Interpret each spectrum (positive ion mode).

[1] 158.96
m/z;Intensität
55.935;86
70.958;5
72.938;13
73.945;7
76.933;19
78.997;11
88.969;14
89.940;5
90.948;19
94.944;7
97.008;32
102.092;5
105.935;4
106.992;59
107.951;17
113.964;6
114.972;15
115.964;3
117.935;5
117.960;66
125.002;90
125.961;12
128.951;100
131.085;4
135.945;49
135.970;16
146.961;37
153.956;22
Reads as inorganic or metal-containing ion. Observed at 4.5 min.

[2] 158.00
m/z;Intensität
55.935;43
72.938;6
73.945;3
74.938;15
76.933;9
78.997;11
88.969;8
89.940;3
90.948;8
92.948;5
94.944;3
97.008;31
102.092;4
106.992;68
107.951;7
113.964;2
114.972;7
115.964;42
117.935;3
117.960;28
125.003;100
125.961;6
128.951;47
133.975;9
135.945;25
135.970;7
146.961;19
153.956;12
Reads as inorganic or metal-containing ion. Observed at 4.4 min.

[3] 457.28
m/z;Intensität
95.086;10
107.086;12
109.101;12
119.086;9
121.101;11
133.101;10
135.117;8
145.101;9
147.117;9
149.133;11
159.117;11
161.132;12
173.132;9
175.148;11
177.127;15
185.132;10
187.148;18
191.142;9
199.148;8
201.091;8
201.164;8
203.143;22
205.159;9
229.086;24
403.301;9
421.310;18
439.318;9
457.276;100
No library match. Formula: undetermined. Fragments with one fitting formula: 173.132 C13H17+, 161.132 C12H17+, 159.117 C12H15+, 145.101 C11H13+, 119.086 C9H11+, 109.101 C8H13+, 107.086 C8H11+, 95.086 C7H11+. Observed at 4.5 min.

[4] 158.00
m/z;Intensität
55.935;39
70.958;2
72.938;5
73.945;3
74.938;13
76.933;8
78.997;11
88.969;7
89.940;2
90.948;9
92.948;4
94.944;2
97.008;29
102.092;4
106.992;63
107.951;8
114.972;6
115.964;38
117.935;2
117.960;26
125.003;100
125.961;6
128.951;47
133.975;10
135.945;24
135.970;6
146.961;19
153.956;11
Reads as inorganic or metal-containing ion. Observed at 4.5 min.

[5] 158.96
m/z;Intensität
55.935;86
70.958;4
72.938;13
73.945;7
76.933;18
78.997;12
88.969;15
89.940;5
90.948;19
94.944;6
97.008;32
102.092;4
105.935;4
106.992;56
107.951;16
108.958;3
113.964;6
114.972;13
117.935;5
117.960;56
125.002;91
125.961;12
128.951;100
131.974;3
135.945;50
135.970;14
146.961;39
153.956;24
Reads as inorganic or metal-containing ion. Observed at 4.4 min.

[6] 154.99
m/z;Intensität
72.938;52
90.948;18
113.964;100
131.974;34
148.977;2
Reads as inorganic or metal-containing ion. Observed at 4.5 min.

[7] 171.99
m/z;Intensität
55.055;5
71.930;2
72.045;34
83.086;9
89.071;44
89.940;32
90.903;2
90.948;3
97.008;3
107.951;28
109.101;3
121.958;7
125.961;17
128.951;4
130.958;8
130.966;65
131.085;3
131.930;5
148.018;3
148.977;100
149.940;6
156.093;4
Reads as inorganic or metal-containing ion. Observed at 4.4 min.

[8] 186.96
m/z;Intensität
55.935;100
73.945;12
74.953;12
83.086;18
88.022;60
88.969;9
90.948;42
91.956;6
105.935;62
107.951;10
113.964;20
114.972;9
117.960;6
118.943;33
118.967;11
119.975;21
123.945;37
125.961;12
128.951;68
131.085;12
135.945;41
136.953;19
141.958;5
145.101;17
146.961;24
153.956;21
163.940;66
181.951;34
Reads as inorganic or metal-containing ion. Observed at 4.4 min.

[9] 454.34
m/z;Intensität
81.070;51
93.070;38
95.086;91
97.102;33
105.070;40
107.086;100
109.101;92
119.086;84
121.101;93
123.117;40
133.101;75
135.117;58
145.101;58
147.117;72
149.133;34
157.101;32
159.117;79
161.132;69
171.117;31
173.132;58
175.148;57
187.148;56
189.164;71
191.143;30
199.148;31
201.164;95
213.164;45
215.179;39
Composition C30H45O3+; not identified further. The selected precursor is its M+1 isotope peak. Observed at 4.6 min.

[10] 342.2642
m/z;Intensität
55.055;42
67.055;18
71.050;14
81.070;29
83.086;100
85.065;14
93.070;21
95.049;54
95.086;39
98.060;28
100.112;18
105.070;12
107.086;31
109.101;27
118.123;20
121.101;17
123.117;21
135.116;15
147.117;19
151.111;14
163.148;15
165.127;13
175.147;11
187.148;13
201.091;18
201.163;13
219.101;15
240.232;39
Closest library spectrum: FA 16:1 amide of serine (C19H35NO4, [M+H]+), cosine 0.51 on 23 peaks; too weak to name it. Formula: undetermined. Fragments with one fitting formula: 118.123 C6H16NO+, 109.101 C8H13+, 107.086 C8H11+, 105.070 C8H9+, 100.112 C6H14N+, 98.060 C5H8NO+, 95.086 C7H11+, 95.049 C6H7O+, 93.070 C7H9+, 85.065 C5H9O+, 83.086 C6H11+, 81.070 C6H9+, 71.050 C4H7O+, 67.055 C5H7+, 55.055 C4H7+. Observed at 4.6 min.

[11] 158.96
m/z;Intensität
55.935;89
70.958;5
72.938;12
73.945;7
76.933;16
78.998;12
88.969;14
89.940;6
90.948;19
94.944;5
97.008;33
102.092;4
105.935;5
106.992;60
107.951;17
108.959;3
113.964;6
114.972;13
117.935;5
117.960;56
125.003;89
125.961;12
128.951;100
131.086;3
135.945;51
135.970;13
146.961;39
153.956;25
Reads as inorganic or metal-containing ion. Observed at 4.4 min.

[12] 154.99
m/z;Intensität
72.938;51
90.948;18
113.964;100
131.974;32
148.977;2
Reads as inorganic or metal-containing ion. Observed at 4.5 min.

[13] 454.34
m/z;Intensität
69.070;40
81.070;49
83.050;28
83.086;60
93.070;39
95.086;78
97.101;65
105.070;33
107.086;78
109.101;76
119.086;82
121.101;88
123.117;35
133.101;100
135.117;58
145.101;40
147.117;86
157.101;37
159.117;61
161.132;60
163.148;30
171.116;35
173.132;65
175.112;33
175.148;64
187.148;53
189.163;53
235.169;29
Composition C30H45O3+; not identified further. The selected precursor is its M+1 isotope peak. Observed at 4.5 min.

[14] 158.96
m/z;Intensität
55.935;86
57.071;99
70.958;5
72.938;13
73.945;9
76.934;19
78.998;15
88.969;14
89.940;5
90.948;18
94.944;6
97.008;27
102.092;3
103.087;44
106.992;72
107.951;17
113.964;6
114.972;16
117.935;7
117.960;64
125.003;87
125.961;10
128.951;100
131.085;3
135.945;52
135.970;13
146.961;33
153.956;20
Reads as inorganic or metal-containing ion. Observed at 4.6 min.

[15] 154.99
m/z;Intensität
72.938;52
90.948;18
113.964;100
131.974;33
Reads as inorganic or metal-containing ion. Observed at 4.4 min.

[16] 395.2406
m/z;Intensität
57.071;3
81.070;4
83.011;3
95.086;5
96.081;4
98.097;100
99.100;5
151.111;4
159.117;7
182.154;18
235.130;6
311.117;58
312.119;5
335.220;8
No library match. Formula: undetermined. Fragments with one fitting formula: 159.117 C12H15+, 98.097 C6H12N+, 95.086 C7H11+. Observed at 4.4 min.

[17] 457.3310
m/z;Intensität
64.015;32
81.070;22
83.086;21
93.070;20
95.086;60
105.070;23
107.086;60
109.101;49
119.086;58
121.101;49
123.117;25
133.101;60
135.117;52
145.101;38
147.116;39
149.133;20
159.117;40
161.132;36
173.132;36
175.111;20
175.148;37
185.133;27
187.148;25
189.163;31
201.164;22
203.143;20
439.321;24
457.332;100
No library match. Formula: undetermined. Fragments with one fitting formula: 173.132 C13H17+, 161.132 C12H17+, 159.117 C12H15+, 145.101 C11H13+, 119.086 C9H11+, 109.101 C8H13+, 107.086 C8H11+, 105.070 C8H9+, 95.086 C7H11+, 93.070 C7H9+, 83.086 C6H11+, 81.070 C6H9+. Observed at 4.4 min.

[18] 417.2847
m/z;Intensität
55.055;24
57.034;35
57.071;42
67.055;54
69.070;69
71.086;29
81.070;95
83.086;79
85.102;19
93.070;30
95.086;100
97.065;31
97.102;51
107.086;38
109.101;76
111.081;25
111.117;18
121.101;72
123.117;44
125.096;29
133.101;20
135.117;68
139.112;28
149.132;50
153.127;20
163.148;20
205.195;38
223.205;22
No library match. Formula: undetermined. Fragments with one fitting formula: 163.148 C12H19+, 153.127 C10H17O+, 125.096 C8H13O+, 111.117 C8H15+, 111.081 C7H11O+, 109.101 C8H13+, 107.086 C8H11+, 97.102 C7H13+, 97.065 C6H9O+, 95.086 C7H11+, 93.070 C7H9+, 85.102 C6H13+, 83.086 C6H11+, 81.070 C6H9+, 71.086 C5H11+, 69.070 C5H9+, 67.055 C5H7+, 57.071 C4H9+, 57.034 C3H5O+, 55.055 C4H7+. Observed at 4.4 min.

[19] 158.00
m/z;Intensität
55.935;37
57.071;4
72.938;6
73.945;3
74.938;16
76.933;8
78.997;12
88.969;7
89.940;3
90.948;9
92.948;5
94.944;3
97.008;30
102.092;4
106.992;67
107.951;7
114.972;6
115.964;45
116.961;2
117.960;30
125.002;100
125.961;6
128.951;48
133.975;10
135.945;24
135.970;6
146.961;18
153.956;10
Reads as inorganic or metal-containing ion. Observed at 4.6 min.

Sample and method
Sample origin: Euphorbiaceae
Mass spectrometer: Q-Exactive Plus
Preparation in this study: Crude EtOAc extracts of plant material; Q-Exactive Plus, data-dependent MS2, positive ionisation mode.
Material: plant crude extract
Setting: New Caledonia
Method: Q-Exactive Plus, ddMS2, positive mode
Extract: ethyl acetate
Data set: New Caledonian Euphorbiaceae part1
